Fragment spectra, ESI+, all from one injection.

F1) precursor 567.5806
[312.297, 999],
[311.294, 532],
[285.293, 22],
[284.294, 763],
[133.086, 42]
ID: Ion formula C36H75N2O2+; adduct and structure open. A better scan would help confirm this. Elutes at 1831 s.
Annotated peaks: m/z 284.294 C18H38NO+; m/z 311.294 C20H39O2+

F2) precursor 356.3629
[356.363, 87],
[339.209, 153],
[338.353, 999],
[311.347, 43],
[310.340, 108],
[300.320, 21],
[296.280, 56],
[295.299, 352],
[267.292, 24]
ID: Mass differences fit H2O to 338.353. Tentative formulas, best first: C21H46N3O+ 0.33. Elutes at 1837 s.

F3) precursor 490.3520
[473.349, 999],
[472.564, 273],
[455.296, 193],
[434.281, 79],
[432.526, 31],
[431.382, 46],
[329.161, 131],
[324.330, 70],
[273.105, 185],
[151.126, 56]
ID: Ion formula probably C29H48NO5+. Elutes at 1966 s.
Annotated peaks: m/z 473.349 C29H47NO4+•

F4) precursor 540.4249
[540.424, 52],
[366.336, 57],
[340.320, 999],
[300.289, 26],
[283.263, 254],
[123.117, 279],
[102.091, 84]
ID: Ion C31H58NO6+, likely [M+H]+ of C31H57NO6; structure open. Class: Fatty Acyls. Elutes at 1991 s.
Ranked candidates for C31H57NO6 [M+H]+: CCCCCCCCCCCCCCCC(=O)OCCN1C(C)(C)CC(OC(=O)CCC(=O)O)CC1(C)C (in silico): 0.23; not listed: 0.77
Annotated peaks: m/z 102.091 C5H12NO+; m/z 123.117 C9H15+; m/z 283.263 C18H35O2+; m/z 340.320 C21H42NO2+; m/z 366.336 C23H44NO2+; m/z 540.424 C31H58NO6+ precursor

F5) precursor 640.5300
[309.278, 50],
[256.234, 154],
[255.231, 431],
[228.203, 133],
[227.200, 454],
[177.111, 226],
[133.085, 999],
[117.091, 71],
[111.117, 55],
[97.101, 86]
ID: Small ions: 111.117 C8H15+, 97.101 C7H13+. Tentative formulas, best first: C41H70NO4+ 0.26. Elutes at 2025 s.

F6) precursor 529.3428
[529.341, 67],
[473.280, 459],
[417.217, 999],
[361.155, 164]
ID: Ion formula probably C32H50O4P+. Elutes at 2064 s.
Annotated peaks: m/z 361.155 C20H26O4P+; m/z 417.217 C24H34O4P+; m/z 473.280 C28H42O4P+ (loss of C4H8); m/z 529.341 C32H50O4P+ precursor

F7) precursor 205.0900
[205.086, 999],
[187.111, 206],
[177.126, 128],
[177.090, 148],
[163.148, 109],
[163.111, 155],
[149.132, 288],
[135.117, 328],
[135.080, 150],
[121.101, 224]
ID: Not annotated. Elutes at 2108 s.

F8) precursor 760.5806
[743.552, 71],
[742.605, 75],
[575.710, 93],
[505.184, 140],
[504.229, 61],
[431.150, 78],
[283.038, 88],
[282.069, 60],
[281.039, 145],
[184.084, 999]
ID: Ion formula probably C42H83NO8P+. A better scan would help confirm this. Some main peaks are unassigned, so the spectrum may be mixed. Elutes at 2110 s.

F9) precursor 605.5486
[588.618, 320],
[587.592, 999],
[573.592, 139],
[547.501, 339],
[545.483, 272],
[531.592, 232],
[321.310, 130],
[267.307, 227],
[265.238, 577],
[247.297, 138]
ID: Ion formula C39H73O4+; adduct and structure open. A better scan would help confirm this. Some main peaks are unassigned, so the spectrum may be mixed. Elutes at 2137 s.

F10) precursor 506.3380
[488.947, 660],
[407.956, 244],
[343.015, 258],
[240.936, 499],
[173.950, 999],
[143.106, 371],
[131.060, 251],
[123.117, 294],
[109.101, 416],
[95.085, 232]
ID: Small ions: 131.060 C8H7N2+, 123.117 C9H15+, 109.101 C8H13+, 95.085 C7H11+. Elutes at 2259 s.

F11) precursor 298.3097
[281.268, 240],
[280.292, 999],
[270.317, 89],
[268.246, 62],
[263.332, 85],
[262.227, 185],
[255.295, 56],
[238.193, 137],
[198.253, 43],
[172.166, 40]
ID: Ion formula probably C19H40NO+. Elutes at 2286 s.

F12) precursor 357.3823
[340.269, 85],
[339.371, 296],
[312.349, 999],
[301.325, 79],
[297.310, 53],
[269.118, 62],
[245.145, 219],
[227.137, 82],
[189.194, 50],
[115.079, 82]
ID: Mass differences fit H2O to 339.371. Tentative formulas, best first: C22H49N2O+ 0.35. Elutes at 2322 s.

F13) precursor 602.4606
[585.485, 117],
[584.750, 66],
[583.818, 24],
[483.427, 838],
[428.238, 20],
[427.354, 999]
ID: Ion formula C33H64NO8+; adduct and structure open. A better scan would help confirm this. Elutes at 2375 s.

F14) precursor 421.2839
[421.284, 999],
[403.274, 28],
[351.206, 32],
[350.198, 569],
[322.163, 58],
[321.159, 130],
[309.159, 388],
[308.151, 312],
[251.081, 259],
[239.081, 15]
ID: [M+H]+ of C27H36N2O2; a weak lead is 1-(2-ethylhexylamino)-4-(pentylamino)anthracene-9,10-dione, CCCCCNc1ccc(NCC(CC)CCCC)c2c1C(=O)c1ccccc1C2=O or something close to it. Class: Anthracenes. Elutes at 2384 s.
Ranked candidates for C27H36N2O2 [M+H]+: CCCCCCCCNc1ccc(NCCCCC)c2c1C(=O)c1ccccc1C2=O (in silico): 0.14; 1-(2-ethylhexylamino)-4-(pentylamino)anthracene-9,10-dione, CCCCCNc1ccc(NCC(CC)CCCC)c2c1C(=O)c1ccccc1C2=O: 0.06; CCCCC(CC)CNc1ccc(NCCC(C)C)c2c1C(=O)c1ccccc1C2=O: 0.04; not listed: 0.76
Annotated peaks: m/z 251.081 C15H11N2O2+; m/z 308.151 C19H20N2O2+•; m/z 309.159 C19H21N2O2+; m/z 321.159 C20H21N2O2+; m/z 350.198 C22H26N2O2+•; m/z 351.206 C22H27N2O2+ (loss of C5H10); m/z 403.274 C27H35N2O+ (loss of H2O); m/z 421.284 C27H37N2O2+ precursor

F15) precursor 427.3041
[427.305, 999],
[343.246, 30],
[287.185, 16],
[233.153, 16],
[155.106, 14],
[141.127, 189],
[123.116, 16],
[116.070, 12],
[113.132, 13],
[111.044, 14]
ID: Ion formula probably C24H43O6+. Elutes at 2393 s.
Ranked candidates for C24H42O6 [M+H]+: CC(CC(=O)OC1COC2C(OC(=O)CC(C)CC(C)(C)C)COC12)CC(C)(C)C: 0.05; CCCCCCCCC(=O)OC1COC2C(OC(=O)CCCCCCCC)COC12: 0.04; CCCCCCCCC(=O)OC1COC2C1OCC21OOC1CCCCCCCC: 0.03; not listed: 0.88
Annotated peaks: m/z 111.044 C6H7O2+; m/z 113.132 C8H17+; m/z 123.116 C9H15+; m/z 141.127 C9H17O+; m/z 155.106 C9H15O2+; m/z 233.153 C15H21O2+; m/z 287.185 C15H27O5+; m/z 343.246 C19H35O5+ (loss of C5H8O); m/z 427.305 C24H43O6+ precursor

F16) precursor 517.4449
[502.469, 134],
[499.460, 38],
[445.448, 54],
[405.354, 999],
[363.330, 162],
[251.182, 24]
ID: Tentative formulas, best first: C30H61O6+ 0.45. Elutes at 2423 s.

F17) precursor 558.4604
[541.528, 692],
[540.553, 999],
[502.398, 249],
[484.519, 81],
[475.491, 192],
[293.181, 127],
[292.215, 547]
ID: Ion formula C34H60N3O3+; adduct and structure open. A better scan would help confirm this. Elutes at 2435 s.

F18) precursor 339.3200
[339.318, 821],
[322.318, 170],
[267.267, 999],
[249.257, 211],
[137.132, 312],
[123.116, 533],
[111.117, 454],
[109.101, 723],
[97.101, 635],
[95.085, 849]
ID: Small ions: 137.132 C10H17+, 123.116 C9H15+, 111.117 C8H15+, 109.101 C8H13+, 97.101 C7H13+, 95.085 C7H11+. Elutes at 2435 s.

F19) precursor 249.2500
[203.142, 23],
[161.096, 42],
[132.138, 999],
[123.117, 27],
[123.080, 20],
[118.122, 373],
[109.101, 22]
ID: Not annotated. Elutes at 2500 s.

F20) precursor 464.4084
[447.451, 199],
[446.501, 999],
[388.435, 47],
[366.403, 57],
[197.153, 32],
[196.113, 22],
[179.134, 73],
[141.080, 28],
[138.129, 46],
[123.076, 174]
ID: Ion formula probably C29H54NO3+. A better scan would help confirm this. Some main peaks are unassigned, so the spectrum may be mixed. Elutes at 2856 s.

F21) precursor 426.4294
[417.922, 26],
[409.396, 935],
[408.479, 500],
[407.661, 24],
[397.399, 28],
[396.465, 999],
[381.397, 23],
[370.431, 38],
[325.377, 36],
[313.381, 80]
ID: Ion formula probably C27H56NO2+. Some main peaks are unassigned, so the spectrum may be mixed. Elutes at 2959 s.

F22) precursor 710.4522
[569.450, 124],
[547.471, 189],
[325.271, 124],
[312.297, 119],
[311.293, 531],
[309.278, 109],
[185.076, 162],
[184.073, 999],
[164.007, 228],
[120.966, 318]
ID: No annotation. Elutes at 2977 s.

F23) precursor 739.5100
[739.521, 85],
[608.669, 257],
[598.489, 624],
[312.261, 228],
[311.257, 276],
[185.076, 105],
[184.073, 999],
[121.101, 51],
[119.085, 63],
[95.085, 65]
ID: Small ions: 121.101 C9H13+, 119.085 C9H11+, 95.085 C7H11+. Elutes at 2997 s.

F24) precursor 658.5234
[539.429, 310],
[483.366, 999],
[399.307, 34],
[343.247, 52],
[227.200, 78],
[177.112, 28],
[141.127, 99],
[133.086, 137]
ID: Tentative formulas, best first: C37H72NO8+ 0.66. Assuming C37H72NO8+: main product ions: 539.429 C32H59O6+, 483.366 C28H51O6+, 343.247 C19H35O5+, 227.200 C14H27O2+, 141.127 C9H17O+. Elutes at 3048 s.

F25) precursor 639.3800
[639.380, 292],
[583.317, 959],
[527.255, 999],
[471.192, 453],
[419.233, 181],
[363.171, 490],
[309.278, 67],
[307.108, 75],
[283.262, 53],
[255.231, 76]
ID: Mass differences fit C4H8 to 583.317. Tentative formulas, best first: C38H56O6P+ 0.17. Elutes at 3218 s.

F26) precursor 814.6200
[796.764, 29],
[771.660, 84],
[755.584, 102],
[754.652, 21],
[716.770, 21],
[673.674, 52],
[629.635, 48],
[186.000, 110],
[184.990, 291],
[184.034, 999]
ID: Ion formula probably C49H84NO8+. A better scan would help confirm this. Some main peaks are unassigned, so the spectrum may be mixed. Elutes at 3415 s.

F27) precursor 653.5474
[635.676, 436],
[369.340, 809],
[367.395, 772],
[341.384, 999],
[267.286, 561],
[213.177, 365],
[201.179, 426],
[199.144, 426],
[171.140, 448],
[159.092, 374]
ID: Ion formula C43H73O4+; adduct and structure open. A better scan would help confirm this. Some main peaks are unassigned, so the spectrum may be mixed. Elutes at 3420 s.

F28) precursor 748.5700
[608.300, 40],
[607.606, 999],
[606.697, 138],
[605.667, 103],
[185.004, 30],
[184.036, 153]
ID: Tentative formulas, best first: C44H78NO8+ 0.20. Elutes at 3543 s.

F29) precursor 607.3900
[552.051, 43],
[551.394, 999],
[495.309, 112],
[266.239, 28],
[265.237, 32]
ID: Ion formula probably C38H56O4P+. A better scan would help confirm this. Some main peaks are unassigned, so the spectrum may be mixed. Elutes at 3551 s.

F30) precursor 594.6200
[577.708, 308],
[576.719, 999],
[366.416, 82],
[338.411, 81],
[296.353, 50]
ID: Reads as inorganic or metal-containing ion. Elutes at 3644 s.

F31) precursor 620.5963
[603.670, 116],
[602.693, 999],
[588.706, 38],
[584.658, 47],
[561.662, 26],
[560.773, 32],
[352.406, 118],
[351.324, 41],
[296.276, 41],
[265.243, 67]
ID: Reads as inorganic or metal-containing ion. Elutes at 3691 s.

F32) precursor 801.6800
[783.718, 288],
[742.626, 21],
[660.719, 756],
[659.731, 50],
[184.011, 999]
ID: Ion formula probably C46H94N2O6P+. Elutes at 3716 s.

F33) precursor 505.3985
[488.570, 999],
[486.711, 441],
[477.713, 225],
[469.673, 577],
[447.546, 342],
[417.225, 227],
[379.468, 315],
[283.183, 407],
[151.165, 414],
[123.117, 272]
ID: Small ions: 123.117 C9H15+. Elutes at 3725 s.

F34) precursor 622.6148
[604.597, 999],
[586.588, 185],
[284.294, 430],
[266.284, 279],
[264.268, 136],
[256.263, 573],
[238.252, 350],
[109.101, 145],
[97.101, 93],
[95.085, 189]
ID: Ion formula C40H80NO3+; adduct and structure open. Class: Sphingolipids. Elutes at 3742 s.
Annotated peaks: m/z 95.085 C7H11+; m/z 97.101 C7H13+; m/z 109.101 C8H13+; m/z 238.252 C16H32N+; m/z 256.263 C16H34NO+; m/z 264.268 C18H34N+; m/z 266.284 C18H36N+; m/z 284.294 C18H38NO+; m/z 586.588 C40H76NO+ (loss of 2 H2O)

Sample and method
Organism or sample type: Homo sapiens
MS platform: LTQ Orbitrap Velos
Study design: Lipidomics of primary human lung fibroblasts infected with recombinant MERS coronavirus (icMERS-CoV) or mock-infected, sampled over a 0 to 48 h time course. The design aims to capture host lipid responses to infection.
Material: primary lung fibroblasts
Treatment: mock infection (control)
Time: 0 h
Method: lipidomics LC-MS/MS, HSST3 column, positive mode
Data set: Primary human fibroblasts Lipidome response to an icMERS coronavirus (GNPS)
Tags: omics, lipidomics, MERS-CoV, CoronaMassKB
